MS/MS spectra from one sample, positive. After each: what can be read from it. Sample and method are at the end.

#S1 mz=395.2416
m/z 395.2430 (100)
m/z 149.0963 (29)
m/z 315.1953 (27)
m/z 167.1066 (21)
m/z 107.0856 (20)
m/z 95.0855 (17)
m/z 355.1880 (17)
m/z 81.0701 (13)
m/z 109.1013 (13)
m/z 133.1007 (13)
Ion formula probably C22H35O6+. Observed at 4.6 min.
Peaks: 395.2430 C22H35O6+ (precursor); 315.1953 C20H27O3+; 167.1066 C10H15O2+; 149.0963 C10H13O+; 133.1007 C10H13+; 109.1013 C8H13+; 107.0856 C8H11+; 95.0855 C7H11+; 81.0701 C6H9+

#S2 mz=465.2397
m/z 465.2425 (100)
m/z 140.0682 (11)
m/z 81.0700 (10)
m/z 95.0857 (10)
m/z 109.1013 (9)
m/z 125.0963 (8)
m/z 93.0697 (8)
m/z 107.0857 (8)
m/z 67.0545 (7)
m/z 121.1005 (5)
Low-mass fragments fit 121.1005 C9H13+, 109.1013 C8H13+, 107.0857 C8H11+, 95.0857 C7H11+, 93.0697 C7H9+, 81.0700 C6H9+, 67.0545 C5H7+. Formula: undetermined. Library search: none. Observed at 4.7 min.

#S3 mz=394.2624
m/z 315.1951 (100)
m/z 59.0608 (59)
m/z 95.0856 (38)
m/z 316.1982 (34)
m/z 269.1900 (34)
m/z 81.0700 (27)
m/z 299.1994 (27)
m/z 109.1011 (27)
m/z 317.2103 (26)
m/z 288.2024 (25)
Low-mass fragments fit 109.1011 C8H13+, 95.0856 C7H11+, 81.0700 C6H9+, 59.0608 C2H7N2+. Formula: undetermined. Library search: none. Observed at 4.7 min.

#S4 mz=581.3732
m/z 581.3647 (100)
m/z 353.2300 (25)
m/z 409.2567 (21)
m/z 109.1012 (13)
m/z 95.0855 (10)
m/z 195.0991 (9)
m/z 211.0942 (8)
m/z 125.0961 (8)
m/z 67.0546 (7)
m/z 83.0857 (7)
Low-mass fragments fit 109.1012 C8H13+, 95.0855 C7H11+, 83.0857 C6H11+, 67.0546 C5H7+. Formula: undetermined. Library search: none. Observed at 4.8 min.

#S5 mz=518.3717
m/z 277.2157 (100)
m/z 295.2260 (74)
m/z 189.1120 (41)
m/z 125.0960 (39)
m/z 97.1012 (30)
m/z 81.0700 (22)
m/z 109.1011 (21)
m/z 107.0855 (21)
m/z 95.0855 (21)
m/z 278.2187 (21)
Low-mass fragments fit 109.1011 C8H13+, 107.0855 C8H11+, 97.1012 C7H13+, 95.0855 C7H11+, 81.0700 C6H9+. Formula: undetermined. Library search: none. Observed at 4.7 min.

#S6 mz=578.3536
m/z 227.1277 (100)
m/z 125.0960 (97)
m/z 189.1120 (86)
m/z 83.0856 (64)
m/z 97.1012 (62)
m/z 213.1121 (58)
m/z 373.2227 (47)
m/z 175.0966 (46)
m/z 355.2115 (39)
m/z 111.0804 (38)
Ion formula probably C28H52NO11+. Observed at 4.6 min.
Peaks: 373.2227 C19H33O7+; 355.2115 C19H31O6+; 227.1277 C12H19O4+; 213.1121 C11H17O4+; 189.1120 C9H17O4+; 175.0966 C8H15O4+; 125.0960 C8H13O+; 111.0804 C7H11O+; 97.1012 C7H13+; 83.0856 C6H11+

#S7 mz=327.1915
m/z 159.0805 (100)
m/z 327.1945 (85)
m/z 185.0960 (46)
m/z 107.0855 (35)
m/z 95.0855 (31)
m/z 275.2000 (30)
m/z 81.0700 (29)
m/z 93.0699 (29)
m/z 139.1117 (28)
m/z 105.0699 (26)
Low-mass fragments fit 107.0855 C8H11+, 105.0699 C8H9+, 95.0855 C7H11+, 93.0699 C7H9+, 81.0700 C6H9+. Formula candidates: C16H27N2O5+ (score 0.13, explains 86%). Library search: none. Observed at 4.7 min.

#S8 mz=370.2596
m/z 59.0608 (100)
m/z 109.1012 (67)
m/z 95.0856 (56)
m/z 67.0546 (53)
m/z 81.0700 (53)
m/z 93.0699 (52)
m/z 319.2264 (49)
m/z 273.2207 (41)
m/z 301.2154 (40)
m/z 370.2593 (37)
Ion formula probably C20H36NO5+. Observed at 4.7 min.
Peaks: 370.2593 C20H36NO5+ (precursor); 273.2207 C19H29O+; 109.1012 C8H13+; 95.0856 C7H11+; 93.0699 C7H9+; 81.0700 C6H9+; 67.0546 C5H7+

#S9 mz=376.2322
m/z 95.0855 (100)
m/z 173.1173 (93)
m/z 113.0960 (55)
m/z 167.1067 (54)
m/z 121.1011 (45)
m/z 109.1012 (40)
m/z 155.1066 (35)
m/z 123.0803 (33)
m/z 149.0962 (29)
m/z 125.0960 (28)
Ion formula probably C18H34NO7+. Observed at 4.7 min.
Peaks: 173.1173 C9H17O3+; 167.1067 C10H15O2+; 155.1066 C9H15O2+; 149.0962 C10H13O+; 125.0960 C8H13O+; 123.0803 C8H11O+; 121.1011 C9H13+; 113.0960 C7H13O+; 109.1012 C8H13+; 95.0855 C7H11+

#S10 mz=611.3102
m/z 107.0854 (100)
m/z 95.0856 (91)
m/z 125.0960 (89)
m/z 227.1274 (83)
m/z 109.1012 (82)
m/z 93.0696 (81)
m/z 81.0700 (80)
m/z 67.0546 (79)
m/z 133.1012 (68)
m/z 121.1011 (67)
Low-mass fragments fit 133.1012 C10H13+, 121.1011 C9H13+, 109.1012 C8H13+, 107.0854 C8H11+, 95.0856 C7H11+, 93.0696 C7H9+, 81.0700 C6H9+, 67.0546 C5H7+. Formula: undetermined. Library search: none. Observed at 4.7 min.

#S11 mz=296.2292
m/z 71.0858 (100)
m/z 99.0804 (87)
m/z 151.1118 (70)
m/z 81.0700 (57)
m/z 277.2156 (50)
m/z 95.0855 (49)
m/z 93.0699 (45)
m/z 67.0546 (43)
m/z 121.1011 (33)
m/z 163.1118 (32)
Ion formula probably C18H31O3+. The selected precursor is its M+1 isotope peak. Observed at 4.6 min.

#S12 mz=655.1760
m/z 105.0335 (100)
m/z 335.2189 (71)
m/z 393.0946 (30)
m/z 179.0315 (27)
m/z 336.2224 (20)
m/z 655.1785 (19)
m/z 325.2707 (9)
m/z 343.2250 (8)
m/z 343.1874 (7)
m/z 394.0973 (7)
C34H32NaO12+; most likely C34H32O12 as [M+Na]+. No structure assigned. This scan alone may not settle the call. Observed at 4.8 min.
Peaks: 655.1785 C34H32NaO12+ (precursor); 179.0315 C7H8NaO4+; 105.0335 C7H5O+

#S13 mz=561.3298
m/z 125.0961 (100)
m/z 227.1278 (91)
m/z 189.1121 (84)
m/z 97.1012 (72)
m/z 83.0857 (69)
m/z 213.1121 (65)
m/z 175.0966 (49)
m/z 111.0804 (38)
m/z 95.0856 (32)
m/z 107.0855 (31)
Ion formula probably C28H49O11+. Observed at 4.6 min.
Peaks: 227.1278 C12H19O4+; 213.1121 C11H17O4+; 189.1121 C9H17O4+; 175.0966 C8H15O4+; 125.0961 C8H13O+; 111.0804 C7H11O+; 107.0855 C8H11+; 97.1012 C7H13+; 95.0856 C7H11+; 83.0857 C6H11+

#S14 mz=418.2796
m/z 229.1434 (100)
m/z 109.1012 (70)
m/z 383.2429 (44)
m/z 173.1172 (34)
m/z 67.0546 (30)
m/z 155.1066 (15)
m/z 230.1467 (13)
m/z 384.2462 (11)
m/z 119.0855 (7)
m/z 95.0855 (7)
Ion formula probably C21H40NO7+. Observed at 4.6 min.
Peaks: 383.2429 C21H35O6+; 229.1434 C12H21O4+; 173.1172 C9H17O3+; 155.1066 C9H15O2+; 119.0855 C9H11+; 109.1012 C8H13+; 95.0855 C7H11+; 67.0546 C5H7+

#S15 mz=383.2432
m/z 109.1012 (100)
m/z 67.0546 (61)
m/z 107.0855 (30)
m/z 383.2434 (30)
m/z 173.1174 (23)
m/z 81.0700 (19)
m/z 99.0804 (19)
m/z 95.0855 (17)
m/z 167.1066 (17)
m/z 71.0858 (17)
Ion formula probably C21H35O6+. Another ion of the same compound would help confirm this. Observed at 4.6 min.
Peaks: 383.2434 C21H35O6+ (precursor); 173.1174 C9H17O3+; 167.1066 C10H15O2+; 109.1012 C8H13+; 107.0855 C8H11+; 99.0804 C6H11O+; 95.0855 C7H11+; 81.0700 C6H9+; 71.0858 C5H11+; 67.0546 C5H7+

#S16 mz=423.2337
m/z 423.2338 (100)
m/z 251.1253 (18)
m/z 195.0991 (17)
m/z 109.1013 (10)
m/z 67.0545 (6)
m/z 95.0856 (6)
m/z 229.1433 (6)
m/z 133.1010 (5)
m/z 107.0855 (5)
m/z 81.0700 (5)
C21H36NaO7+; most likely C21H36O7 as [M+Na]+. No structure assigned. Class: Glycerolipids. Observed at 4.6 min.
Peaks: 423.2338 C21H36NaO7+ (precursor); 251.1253 C12H20NaO4+; 229.1433 C12H21O4+; 195.0991 C9H16NaO3+; 133.1010 C10H13+; 109.1013 C8H13+; 107.0855 C8H11+; 95.0856 C7H11+; 81.0700 C6H9+; 67.0545 C5H7+

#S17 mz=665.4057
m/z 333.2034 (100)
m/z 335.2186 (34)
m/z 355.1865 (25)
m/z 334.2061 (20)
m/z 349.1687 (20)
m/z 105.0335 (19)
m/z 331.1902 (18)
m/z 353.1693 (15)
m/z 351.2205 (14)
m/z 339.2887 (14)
Formula: undetermined. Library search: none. Observed at 4.5 min.

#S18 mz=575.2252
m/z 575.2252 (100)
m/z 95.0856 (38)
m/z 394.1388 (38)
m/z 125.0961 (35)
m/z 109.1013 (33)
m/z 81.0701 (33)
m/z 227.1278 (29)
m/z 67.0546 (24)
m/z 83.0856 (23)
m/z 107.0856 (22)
Low-mass fragments fit 109.1013 C8H13+, 107.0856 C8H11+, 95.0856 C7H11+, 83.0856 C6H11+, 81.0701 C6H9+, 67.0546 C5H7+. Formula candidates: C33H35O9+ (score 0.19, explains 100%). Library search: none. Observed at 4.7 min.

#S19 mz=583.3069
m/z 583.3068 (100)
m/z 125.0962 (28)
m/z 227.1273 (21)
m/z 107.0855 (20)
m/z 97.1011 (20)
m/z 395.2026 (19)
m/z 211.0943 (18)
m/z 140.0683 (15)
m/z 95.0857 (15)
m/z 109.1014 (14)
Ion formula probably C28H48NaO11+. Observed at 4.6 min.
Peaks: 583.3068 C28H48NaO11+ (precursor); 395.2026 C19H32NaO7+; 227.1273 C12H19O4+; 211.0943 C9H16NaO4+; 125.0962 C8H13O+; 109.1014 C8H13+; 107.0855 C8H11+; 97.1011 C7H13+; 95.0857 C7H11+

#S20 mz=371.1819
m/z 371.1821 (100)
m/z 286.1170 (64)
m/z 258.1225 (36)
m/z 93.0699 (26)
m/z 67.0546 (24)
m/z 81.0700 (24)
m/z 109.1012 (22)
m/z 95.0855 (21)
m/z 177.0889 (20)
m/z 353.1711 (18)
Ion formula probably C20H28NaO5+. Another ion of the same compound would help confirm this. Observed at 4.6 min.
Peaks: 371.1821 C20H28NaO5+ (precursor); 353.1711 C20H26NaO4+; 286.1170 C15H19NaO4+•; 258.1225 C14H19NaO3+•; 177.0889 C9H14NaO2+; 109.1012 C8H13+; 95.0855 C7H11+; 93.0699 C7H9+; 81.0700 C6H9+; 67.0546 C5H7+

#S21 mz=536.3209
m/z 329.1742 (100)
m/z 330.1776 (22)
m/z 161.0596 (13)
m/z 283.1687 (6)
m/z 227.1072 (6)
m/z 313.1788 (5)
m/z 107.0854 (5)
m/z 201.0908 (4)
Ion formula probably C29H46NO8+. Observed at 4.7 min.
Peaks: 329.1742 C20H25O4+; 313.1788 C20H25O3+; 283.1687 C19H23O2+; 227.1072 C15H15O2+; 201.0908 C13H13O2+; 161.0596 C10H9O2+; 107.0854 C8H11+

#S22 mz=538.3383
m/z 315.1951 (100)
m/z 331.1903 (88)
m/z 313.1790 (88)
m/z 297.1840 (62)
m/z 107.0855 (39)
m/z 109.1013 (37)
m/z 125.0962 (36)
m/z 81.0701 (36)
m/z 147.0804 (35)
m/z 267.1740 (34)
Low-mass fragments fit 109.1013 C8H13+, 107.0855 C8H11+, 81.0701 C6H9+. Formula: undetermined. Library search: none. Observed at 4.6 min.

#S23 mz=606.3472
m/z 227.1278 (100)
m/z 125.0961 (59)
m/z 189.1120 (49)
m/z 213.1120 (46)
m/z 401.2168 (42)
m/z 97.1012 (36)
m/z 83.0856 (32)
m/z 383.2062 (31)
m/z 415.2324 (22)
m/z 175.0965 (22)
Ion formula probably C29H52NO12+. Observed at 4.7 min.
Peaks: 415.2324 C21H35O8+; 401.2168 C20H33O8+; 383.2062 C20H31O7+; 227.1278 C12H19O4+; 213.1120 C11H17O4+; 189.1120 C9H17O4+; 175.0965 C8H15O4+; 125.0961 C8H13O+; 97.1012 C7H13+; 83.0856 C6H11+

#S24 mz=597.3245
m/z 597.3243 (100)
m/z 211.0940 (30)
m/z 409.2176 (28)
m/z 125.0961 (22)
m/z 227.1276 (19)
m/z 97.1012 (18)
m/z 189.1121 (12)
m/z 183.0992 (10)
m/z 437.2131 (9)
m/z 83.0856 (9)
Ion formula probably C29H50NaO11+. Observed at 4.8 min.
Peaks: 597.3243 C29H50NaO11+ (precursor); 437.2131 C21H34NaO8+; 409.2176 C20H34NaO7+; 227.1276 C12H19O4+; 211.0940 C9H16NaO4+; 189.1121 C9H17O4+; 183.0992 C8H16NaO3+; 125.0961 C8H13O+; 97.1012 C7H13+; 83.0856 C6H11+

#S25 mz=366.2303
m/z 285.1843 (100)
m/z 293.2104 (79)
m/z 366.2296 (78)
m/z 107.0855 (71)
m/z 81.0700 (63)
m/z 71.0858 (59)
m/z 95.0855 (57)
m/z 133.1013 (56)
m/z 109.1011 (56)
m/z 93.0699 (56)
Ion formula probably C20H32NO5+. Observed at 4.7 min.
Peaks: 366.2296 C20H32NO5+ (precursor); 293.2104 C18H29O3+; 285.1843 C19H25O2+; 133.1013 C10H13+; 109.1011 C8H13+; 107.0855 C8H11+; 95.0855 C7H11+; 93.0699 C7H9+; 81.0700 C6H9+; 71.0858 C5H11+

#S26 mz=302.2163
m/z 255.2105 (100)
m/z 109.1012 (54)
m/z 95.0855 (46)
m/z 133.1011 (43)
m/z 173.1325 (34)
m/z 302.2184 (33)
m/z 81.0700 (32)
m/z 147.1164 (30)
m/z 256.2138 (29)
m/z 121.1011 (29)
Ion formula probably C16H32NO2S+. This scan alone may not settle the call. Observed at 4.6 min.
Peaks: 302.2184 C16H32NO2S+ (precursor); 173.1325 C13H17+; 147.1164 C11H15+; 133.1011 C10H13+; 121.1011 C9H13+; 109.1012 C8H13+; 95.0855 C7H11+; 81.0700 C6H9+

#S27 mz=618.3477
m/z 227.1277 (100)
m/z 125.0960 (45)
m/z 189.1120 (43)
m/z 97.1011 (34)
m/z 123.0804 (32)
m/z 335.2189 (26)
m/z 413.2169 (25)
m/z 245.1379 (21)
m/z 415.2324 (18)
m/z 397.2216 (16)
Low-mass fragments fit 97.1011 C7H13+. Formula: undetermined. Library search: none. Observed at 4.8 min.

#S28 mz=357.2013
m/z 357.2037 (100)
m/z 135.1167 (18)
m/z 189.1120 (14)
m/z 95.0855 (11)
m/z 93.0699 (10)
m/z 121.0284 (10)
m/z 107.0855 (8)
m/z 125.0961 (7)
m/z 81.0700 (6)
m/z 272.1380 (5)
C20H30NaO4+; most likely C20H30O4 as [M+Na]+. No structure assigned. This scan alone may not settle the call. Observed at 4.6 min.
Peaks: 357.2037 C20H30NaO4+ (precursor); 272.1380 C15H21NaO3+•; 189.1120 C9H17O4+; 135.1167 C10H15+; 125.0961 C8H13O+; 121.0284 C7H5O2+; 107.0855 C8H11+; 95.0855 C7H11+; 93.0699 C7H9+; 81.0700 C6H9+

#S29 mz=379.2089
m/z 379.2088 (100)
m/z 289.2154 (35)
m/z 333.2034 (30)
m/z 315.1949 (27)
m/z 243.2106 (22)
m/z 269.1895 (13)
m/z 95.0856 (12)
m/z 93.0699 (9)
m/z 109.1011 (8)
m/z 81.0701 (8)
Ion formula probably C19H32NaO6+. Another ion of the same compound would help confirm this. Observed at 4.6 min.
Peaks: 379.2088 C19H32NaO6+ (precursor); 333.2034 C18H30NaO4+; 315.1949 C18H28NaO3+; 243.2106 C18H27+; 109.1011 C8H13+; 95.0856 C7H11+; 93.0699 C7H9+; 81.0701 C6H9+

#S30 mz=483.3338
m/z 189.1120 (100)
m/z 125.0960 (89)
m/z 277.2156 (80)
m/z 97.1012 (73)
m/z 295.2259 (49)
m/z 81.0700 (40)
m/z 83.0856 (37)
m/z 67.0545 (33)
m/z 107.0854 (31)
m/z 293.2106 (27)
Low-mass fragments fit 107.0854 C8H11+, 97.1012 C7H13+, 83.0856 C6H11+, 81.0700 C6H9+, 67.0545 C5H7+. Formula candidates: C27H47O7+ (score 0.15, explains 100%). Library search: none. Observed at 4.7 min.

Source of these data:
Sample origin: Mus musculus
MS platform: Q Exactive
Preparation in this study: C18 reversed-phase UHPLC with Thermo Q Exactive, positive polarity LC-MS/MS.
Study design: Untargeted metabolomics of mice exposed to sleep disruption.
Treatment: sleep disruption (group not specified)
Strain: C57BL/6N
Method: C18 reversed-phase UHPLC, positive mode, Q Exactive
Project: ONR MouseStudy
Repository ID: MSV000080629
